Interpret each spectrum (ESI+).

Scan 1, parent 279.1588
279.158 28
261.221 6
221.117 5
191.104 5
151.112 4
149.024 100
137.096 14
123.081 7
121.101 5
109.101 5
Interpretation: Likely formula C16H22O4 ([M+H]+, ion C16H23O4+). tR 900 s.
Fragment ions: 279.158 C16H23O4+ (precursor) | 221.117 C13H17O3+ (loss of C3H6O) | 151.112 C10H15O+ | 149.024 C8H5O3+ | 137.096 C9H13O+ | 123.081 C8H11O+ | 121.101 C9H13+ | 109.101 C8H13+
Possible structures for C16H22O4 [M+H]+ (probability): Dibutyl phthalate, CCCCOC(=O)c1ccccc1C(=O)OCCCC (0.30) | Diisobutyl phthalate, CC(C)COC(=O)c1ccccc1C(=O)OCC(C)C (0.08) | Octyl hydrogen phthalate, CCCCCCCCOC(=O)c1ccccc1C(=O)O (0.08) | Di-tert-butyl phthalate, CC(C)(C)OC(=O)c1ccccc1C(=O)OC(C)(C)C (0.06) | MEHP, CCCCC(CC)COC(=O)c1ccccc1C(=O)O (0.06) | something else (0.42)

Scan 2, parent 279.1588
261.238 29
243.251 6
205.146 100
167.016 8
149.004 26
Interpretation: The ion is C16H23O4+. This scan alone may not settle the call. Much of the strong signal is not assigned to this ion. tR 900 s.

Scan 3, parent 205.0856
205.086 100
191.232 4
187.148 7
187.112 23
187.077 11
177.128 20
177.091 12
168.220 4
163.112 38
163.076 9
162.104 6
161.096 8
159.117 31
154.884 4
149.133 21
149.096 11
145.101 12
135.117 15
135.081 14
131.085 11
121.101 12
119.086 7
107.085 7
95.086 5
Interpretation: Tentative composition C12H13O3+. This scan alone may not settle the call. tR 908 s.

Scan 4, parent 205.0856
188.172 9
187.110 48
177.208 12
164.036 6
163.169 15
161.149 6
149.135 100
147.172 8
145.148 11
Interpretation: Tentative composition C12H13O3+. May be an in-source fragment. Much of the strong signal is not assigned to this ion. tR 909 s.

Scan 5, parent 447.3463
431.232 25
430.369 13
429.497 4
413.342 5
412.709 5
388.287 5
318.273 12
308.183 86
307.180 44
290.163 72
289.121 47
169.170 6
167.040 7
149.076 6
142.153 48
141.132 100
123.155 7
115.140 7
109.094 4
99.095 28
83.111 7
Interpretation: Tentative composition C28H47O4+. This scan alone may not settle the call. Much of the strong signal is not assigned to this ion. tR 915 s.

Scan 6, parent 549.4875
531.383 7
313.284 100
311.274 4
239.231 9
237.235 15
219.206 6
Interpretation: The ion is C35H65O4+. This scan alone may not settle the call. Much of the strong signal is not assigned to this ion. tR 918 s.

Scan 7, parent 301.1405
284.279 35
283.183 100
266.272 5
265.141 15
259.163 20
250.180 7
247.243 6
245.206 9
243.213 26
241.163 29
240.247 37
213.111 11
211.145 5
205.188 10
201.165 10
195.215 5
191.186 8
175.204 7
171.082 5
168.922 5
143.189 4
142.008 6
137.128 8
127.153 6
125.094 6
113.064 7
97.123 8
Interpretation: Tentative composition C16H22NaO4+. This scan alone may not settle the call. Much of the strong signal is not assigned to this ion. tR 919 s.

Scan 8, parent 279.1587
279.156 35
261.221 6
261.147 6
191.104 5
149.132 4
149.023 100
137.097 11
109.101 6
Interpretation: Likely formula C16H22O4 ([M+H]+, ion C16H23O4+). tR 920 s.
Fragment ions: 279.156 C16H23O4+ (precursor) | 149.132 C11H17+ | 149.023 C8H5O3+ | 137.097 C9H13O+ | 109.101 C8H13+
Possible structures for C16H22O4 [M+H]+ (probability): Dibutyl phthalate, CCCCOC(=O)c1ccccc1C(=O)OCCCC (0.30) | Diisobutyl phthalate, CC(C)COC(=O)c1ccccc1C(=O)OCC(C)C (0.07) | MEHP, CCCCC(CC)COC(=O)c1ccccc1C(=O)O (0.05) | something else (0.58)

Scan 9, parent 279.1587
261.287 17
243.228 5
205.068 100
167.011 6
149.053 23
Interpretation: The ion is C16H23O4+. This scan alone may not settle the call. Much of the strong signal is not assigned to this ion. tR 921 s.

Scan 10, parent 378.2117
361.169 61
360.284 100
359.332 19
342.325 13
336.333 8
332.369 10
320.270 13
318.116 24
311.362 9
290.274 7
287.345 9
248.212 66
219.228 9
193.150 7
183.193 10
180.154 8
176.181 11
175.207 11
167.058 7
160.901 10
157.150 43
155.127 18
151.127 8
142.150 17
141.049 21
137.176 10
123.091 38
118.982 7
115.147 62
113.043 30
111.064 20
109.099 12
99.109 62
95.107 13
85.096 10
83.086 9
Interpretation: By mass alone: 123.091 C7H11N2+, 83.086 C6H11+. Formula: undetermined. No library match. tR 922 s.

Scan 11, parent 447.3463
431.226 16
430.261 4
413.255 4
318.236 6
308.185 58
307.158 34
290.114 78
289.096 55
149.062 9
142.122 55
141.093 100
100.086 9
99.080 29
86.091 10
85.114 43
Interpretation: Tentative composition C28H47O4+. Much of the strong signal is not assigned to this ion. tR 924 s.

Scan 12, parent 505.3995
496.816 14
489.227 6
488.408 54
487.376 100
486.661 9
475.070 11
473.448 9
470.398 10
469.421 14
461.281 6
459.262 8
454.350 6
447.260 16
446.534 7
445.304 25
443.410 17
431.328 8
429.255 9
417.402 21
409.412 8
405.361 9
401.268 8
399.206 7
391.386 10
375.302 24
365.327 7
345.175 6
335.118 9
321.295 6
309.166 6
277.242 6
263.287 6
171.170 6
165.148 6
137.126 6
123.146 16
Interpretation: Tentative composition C30H53N2O4+. This scan alone may not settle the call. Much of the strong signal is not assigned to this ion. tR 929 s.

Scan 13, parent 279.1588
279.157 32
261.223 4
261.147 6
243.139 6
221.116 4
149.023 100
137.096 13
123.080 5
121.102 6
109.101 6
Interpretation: Likely formula C16H22O4 ([M+H]+, ion C16H23O4+). tR 930 s.
Fragment ions: 279.157 C16H23O4+ (precursor) | 243.139 C16H19O2+ (loss of 2 H2O) | 149.023 C8H5O3+ | 137.096 C9H13O+ | 123.080 C8H11O+ | 121.102 C9H13+ | 109.101 C8H13+
Possible structures for C16H22O4 [M+H]+ (probability): Dibutyl phthalate, CCCCOC(=O)c1ccccc1C(=O)OCCCC (0.11) | Diisobutyl phthalate, CC(C)COC(=O)c1ccccc1C(=O)OCC(C)C (0.05) | Octyl hydrogen phthalate, CCCCCCCCOC(=O)c1ccccc1C(=O)O (0.05) | something else (0.79)

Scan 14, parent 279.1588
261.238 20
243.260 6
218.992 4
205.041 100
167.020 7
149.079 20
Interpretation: The ion is C16H23O4+. This scan alone may not settle the call. Much of the strong signal is not assigned to this ion. tR 931 s.

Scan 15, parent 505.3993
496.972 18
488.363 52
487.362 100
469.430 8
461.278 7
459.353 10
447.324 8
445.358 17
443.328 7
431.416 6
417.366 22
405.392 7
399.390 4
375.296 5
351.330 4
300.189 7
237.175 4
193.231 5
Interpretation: Tentative composition C30H53N2O4+. This scan alone may not settle the call. tR 937 s.

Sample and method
Species: Homo sapiens
MS platform: LTQ Orbitrap Velos
Treatment: Ebola virus infection
Method: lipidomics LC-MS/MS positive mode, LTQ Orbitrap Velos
Time: 48 h
Material: hepatocarcinoma cell line cells
Extract: chloroform/methanol lipid phase (MPLEx)
Project: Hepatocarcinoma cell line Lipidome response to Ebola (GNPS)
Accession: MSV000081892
